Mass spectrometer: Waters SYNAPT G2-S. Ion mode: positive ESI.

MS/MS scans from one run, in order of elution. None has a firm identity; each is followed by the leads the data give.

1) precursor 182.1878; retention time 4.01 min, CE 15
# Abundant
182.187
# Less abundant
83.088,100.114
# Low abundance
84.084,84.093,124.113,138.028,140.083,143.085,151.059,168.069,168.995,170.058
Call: Formula: undetermined. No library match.

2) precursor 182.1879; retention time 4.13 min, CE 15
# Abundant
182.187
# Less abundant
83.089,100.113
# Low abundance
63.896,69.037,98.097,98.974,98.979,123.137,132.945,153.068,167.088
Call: Formula: undetermined. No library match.

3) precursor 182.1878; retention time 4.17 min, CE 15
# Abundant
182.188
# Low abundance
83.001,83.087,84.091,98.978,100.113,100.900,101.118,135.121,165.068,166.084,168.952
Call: Formula: undetermined. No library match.

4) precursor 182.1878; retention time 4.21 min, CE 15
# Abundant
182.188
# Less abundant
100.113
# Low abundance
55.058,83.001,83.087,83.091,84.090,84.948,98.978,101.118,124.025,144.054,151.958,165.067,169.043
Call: Formula candidates: C12H24N+, score 0.17. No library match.

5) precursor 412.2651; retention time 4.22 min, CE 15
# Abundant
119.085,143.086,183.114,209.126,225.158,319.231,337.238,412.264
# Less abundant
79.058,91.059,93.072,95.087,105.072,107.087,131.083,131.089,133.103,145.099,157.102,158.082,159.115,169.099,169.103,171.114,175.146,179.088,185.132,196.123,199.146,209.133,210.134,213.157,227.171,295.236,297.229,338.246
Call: Low-mass fragments fit 107.087 C8H11+, 95.087 C7H11+. Formula: undetermined. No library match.

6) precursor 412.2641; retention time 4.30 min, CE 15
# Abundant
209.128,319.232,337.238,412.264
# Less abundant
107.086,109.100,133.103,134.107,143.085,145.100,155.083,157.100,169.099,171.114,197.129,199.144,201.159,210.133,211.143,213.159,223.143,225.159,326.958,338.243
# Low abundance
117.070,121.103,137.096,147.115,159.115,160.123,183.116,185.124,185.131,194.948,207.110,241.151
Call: Low-mass fragments fit 107.086 C8H11+. Formula candidates: C20H39NNaO6+, score 0.08. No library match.

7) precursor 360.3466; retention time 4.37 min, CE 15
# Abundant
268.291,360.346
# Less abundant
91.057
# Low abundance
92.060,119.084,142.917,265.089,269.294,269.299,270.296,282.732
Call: Best ion formula, uncertain: C21H46NO3+. This spectrum alone may not be enough to confirm it.

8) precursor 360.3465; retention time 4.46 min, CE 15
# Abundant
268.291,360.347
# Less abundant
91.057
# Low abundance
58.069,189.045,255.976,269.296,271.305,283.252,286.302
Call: Best ion formula, uncertain: C21H46NO3+. This spectrum alone may not be enough to confirm it.

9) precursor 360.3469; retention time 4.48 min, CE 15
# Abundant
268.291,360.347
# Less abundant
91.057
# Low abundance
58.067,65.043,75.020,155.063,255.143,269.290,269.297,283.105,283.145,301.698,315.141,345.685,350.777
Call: Best ion formula, uncertain: C21H46NO3+. This spectrum alone may not be enough to confirm it.

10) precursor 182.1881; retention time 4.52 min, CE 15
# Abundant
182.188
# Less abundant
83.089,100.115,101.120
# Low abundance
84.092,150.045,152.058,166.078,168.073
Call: Best ion formula, uncertain: C12H24N+.

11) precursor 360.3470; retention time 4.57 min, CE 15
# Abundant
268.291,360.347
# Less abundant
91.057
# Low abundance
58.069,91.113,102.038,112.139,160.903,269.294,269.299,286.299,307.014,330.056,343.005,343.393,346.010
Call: Best ion formula, uncertain: C21H46NO3+. This spectrum alone may not be enough to confirm it.

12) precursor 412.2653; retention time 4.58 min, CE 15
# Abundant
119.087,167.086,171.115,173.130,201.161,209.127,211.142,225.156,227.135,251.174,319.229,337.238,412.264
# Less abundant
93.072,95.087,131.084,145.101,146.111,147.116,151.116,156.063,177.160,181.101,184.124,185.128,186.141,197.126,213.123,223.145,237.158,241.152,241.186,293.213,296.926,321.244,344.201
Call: Mass differences fit C5H8 to 344.201. Low-mass fragments fit 95.087 C7H11+. Formula: undetermined. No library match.

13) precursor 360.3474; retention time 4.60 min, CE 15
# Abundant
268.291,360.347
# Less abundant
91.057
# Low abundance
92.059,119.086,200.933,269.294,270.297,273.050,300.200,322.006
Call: Best ion formula, uncertain: C21H46NO3+. This spectrum alone may not be enough to confirm it.

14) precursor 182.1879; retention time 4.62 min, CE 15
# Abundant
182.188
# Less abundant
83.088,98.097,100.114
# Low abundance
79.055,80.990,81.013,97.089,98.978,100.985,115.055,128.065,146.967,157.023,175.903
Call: Formula: undetermined. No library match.

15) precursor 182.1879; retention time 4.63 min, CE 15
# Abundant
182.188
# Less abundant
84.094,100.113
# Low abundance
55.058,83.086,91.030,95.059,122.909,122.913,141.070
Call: Formula: undetermined. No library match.

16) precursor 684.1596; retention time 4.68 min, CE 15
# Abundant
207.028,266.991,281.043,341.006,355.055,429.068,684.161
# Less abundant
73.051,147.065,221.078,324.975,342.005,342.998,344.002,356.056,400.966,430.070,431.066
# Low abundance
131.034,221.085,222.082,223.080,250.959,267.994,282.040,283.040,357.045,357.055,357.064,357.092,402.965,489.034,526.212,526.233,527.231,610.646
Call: Formula: undetermined. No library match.
